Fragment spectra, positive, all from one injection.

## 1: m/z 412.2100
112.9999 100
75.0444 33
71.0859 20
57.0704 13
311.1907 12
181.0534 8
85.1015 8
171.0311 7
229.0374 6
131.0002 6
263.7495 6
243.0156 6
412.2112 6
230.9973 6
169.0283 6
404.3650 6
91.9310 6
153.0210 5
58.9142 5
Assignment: Fragments with one fitting formula: 85.1015 C6H13+, 75.0444 C3H7O2+, 71.0859 C5H11+, 57.0704 C4H9+. Formula: undetermined. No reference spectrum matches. RT 456 s.

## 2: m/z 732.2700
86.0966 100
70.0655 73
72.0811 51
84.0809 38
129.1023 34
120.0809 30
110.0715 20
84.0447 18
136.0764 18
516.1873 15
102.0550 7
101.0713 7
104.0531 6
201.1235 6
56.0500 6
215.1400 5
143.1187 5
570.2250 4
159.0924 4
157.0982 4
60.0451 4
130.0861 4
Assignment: Fragments with one fitting formula: 136.0764 C8H10NO+, 120.0809 C8H10N+, 110.0715 C5H8N3+, 102.0550 C4H8NO2+, 101.0713 C4H9N2O+, 86.0966 C5H12N+, 84.0809 C5H10N+, 84.0447 C4H6NO+, 72.0811 C4H10N+, 70.0655 C4H8N+, 56.0500 C3H6N+. Formula: undetermined. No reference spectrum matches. RT 234 s.

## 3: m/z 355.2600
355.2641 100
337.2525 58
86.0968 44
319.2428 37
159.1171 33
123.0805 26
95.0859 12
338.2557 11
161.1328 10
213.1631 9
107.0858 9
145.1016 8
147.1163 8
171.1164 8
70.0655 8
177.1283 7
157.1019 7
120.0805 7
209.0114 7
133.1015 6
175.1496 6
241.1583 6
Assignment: Fragments with one fitting formula: 161.1328 C12H17+, 159.1171 C12H15+, 145.1016 C11H13+, 133.1015 C10H13+, 123.0805 C8H11O+, 120.0805 C8H10N+, 107.0858 C8H11+, 95.0859 C7H11+, 86.0968 C5H12N+, 70.0655 C4H8N+. Formula: undetermined. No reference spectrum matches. RT 222 s.

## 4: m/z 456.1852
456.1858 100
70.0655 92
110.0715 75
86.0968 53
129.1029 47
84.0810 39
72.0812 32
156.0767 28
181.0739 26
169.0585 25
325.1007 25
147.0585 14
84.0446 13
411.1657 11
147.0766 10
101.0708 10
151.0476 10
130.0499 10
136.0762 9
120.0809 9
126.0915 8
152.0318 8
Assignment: [M+Na]+ of C20H27N5O6; a weak lead is CC(O)C(NC(=O)C(N)Cc1c[nH]c2ccccc12)C(=O)NC(CCC(N)=O)C(=O)O or something close to it. Likely class: Polypeptides. This ion alone may not settle the call. RT 38 s.
Annotated peaks: 70.0655 C4H8N+ | 72.0812 C4H10N+ | 84.0446 C4H6NO+ | 84.0810 C5H10N+ | 86.0968 C5H12N+ | 101.0708 C4H9N2O+ | 110.0715 C5H8N3+ | 120.0809 C8H10N+ | 126.0915 C7H12NO+ | 130.0499 C5H8NO3+ | 136.0762 C8H10NO+ | 147.0766 C5H11N2O3+ | 151.0476 C5H8N2NaO2+ | 152.0318 C5H7NNaO3+ | 156.0767 C6H10N3O2+ | 169.0585 C5H10N2NaO3+ | 181.0739 C10H10N2Na+ | 325.1007 C10H16N5NaO6+• | 411.1657 C19H24N4NaO5+ | 456.1858 precursor

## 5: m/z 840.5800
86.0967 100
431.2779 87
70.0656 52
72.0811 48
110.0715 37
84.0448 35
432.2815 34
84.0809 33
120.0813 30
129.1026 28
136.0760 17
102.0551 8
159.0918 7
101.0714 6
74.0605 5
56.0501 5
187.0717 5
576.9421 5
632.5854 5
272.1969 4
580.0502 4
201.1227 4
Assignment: Fragments with one fitting formula: 159.0918 C10H11N2+, 136.0760 C8H10NO+, 120.0813 C8H10N+, 110.0715 C5H8N3+, 102.0551 C4H8NO2+, 101.0714 C4H9N2O+, 86.0967 C5H12N+, 84.0809 C5H10N+, 84.0448 C4H6NO+, 74.0605 C3H8NO+, 72.0811 C4H10N+, 70.0656 C4H8N+, 56.0501 C3H6N+. Formula: undetermined. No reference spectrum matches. RT 306 s.

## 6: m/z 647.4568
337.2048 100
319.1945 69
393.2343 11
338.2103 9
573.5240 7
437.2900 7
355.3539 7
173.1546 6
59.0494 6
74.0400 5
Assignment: Fragments with one fitting formula: 173.1546 C10H21O2+, 59.0494 C3H7O+. Formula: undetermined. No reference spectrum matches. RT 455 s.

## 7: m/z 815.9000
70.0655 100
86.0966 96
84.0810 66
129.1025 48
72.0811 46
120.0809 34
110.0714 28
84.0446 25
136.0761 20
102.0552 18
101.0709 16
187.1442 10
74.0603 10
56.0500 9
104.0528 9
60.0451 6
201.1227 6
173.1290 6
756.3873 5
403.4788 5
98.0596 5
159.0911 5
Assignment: Fragments with one fitting formula: 173.1290 C8H17N2O2+, 136.0761 C8H10NO+, 120.0809 C8H10N+, 110.0714 C5H8N3+, 102.0552 C4H8NO2+, 101.0709 C4H9N2O+, 86.0966 C5H12N+, 84.0810 C5H10N+, 84.0446 C4H6NO+, 74.0603 C3H8NO+, 72.0811 C4H10N+, 70.0655 C4H8N+, 60.0451 C2H6NO+, 56.0500 C3H6N+. Formula: undetermined. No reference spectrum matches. RT 242 s.

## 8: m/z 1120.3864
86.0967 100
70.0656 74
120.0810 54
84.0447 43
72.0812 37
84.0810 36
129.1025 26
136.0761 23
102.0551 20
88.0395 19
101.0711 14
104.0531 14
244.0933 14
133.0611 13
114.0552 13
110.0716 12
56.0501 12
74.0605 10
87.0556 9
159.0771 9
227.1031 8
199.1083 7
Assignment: Fragments with one fitting formula: 159.0771 C6H11N2O3+, 136.0761 C8H10NO+, 120.0810 C8H10N+, 114.0552 C5H8NO2+, 110.0716 C5H8N3+, 102.0551 C4H8NO2+, 101.0711 C4H9N2O+, 88.0395 C3H6NO2+, 87.0556 C3H7N2O+, 86.0967 C5H12N+, 84.0810 C5H10N+, 84.0447 C4H6NO+, 74.0605 C3H8NO+, 72.0812 C4H10N+, 70.0656 C4H8N+, 56.0501 C3H6N+. Formula: undetermined. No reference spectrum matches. RT 298 s.

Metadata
Species: Mus musculus
MS platform: Q Exactive
Run details: method: reverse phase C18, positive ESI, Q Exactive; extract: methanol-water (1:1); material: ileum
Data set: ABX 3D Mouse Plates 1-16
Repository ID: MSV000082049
